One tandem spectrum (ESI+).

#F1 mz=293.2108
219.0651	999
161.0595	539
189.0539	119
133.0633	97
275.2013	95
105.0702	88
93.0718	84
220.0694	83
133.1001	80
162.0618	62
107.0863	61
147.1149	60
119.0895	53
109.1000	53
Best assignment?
Best ion formula, uncertain: C18H29O3+. Another ion of the same compound would help confirm this. Some main peaks are unassigned, so the spectrum may be mixed. Eluted at 394 s.

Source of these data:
Source given for the study: food metagenome
Mass spectrometer: maXis
Material: Orange_peel
Extract: ethanol-water (19:1)
Food category: food_source_plant
Method: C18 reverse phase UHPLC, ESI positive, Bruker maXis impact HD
Setting: solid material, frozen
Project: GFOP - Food - Beverage - Data set 1
Tags: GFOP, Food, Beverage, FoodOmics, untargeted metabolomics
